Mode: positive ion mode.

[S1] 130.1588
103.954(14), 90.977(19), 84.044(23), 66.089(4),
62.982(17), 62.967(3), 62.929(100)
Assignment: Best ion formula, uncertain: C8H20N+. Much of the strong signal is not assigned to this ion. Retention 12.9 min.

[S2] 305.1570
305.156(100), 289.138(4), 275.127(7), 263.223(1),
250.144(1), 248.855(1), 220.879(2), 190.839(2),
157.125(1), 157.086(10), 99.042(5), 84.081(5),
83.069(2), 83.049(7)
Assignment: By mass alone: 84.081 C5H10N+, 83.049 C5H7O+. Retention 12.9 min.

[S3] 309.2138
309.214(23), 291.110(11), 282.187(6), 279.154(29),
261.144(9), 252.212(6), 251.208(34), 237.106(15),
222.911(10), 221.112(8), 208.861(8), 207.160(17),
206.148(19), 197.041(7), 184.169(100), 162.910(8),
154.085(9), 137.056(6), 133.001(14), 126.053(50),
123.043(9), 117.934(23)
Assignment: Best ion formula, uncertain: C15H30N2NaO3+. (p = 0.58). Retention 12.9 min.
Ranked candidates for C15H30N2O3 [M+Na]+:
  carboxymethyl-dimethyl-[3-(octanoylamino)propyl]azanium, CCCCCCCC(=O)NCCC[N+](C)(C)CC(=O)[O-] (0.44)
  other (0.56)
Peak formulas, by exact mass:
  309.214 precursor
  251.208 C13H28N2NaO+ (loss of C2H2O2)
  207.160 C13H21NO+•
  184.169 C11H22NO+ (loss of C4H8NNaO2)
  154.085 C8H12NO2+ (loss of C7H18NNaO)
  126.053 C4H9NNaO2+ (loss of C11H21NO)

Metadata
Organism or sample type: Homo sapiens
Instrument: 6540 Q-TOF LC/MS
Study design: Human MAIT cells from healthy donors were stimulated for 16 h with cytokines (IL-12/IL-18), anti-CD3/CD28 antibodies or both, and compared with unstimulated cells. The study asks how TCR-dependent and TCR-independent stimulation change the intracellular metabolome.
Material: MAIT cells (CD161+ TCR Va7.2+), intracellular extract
Time: 16 h
Treatment: IL-12/IL-18 cytokines
Study: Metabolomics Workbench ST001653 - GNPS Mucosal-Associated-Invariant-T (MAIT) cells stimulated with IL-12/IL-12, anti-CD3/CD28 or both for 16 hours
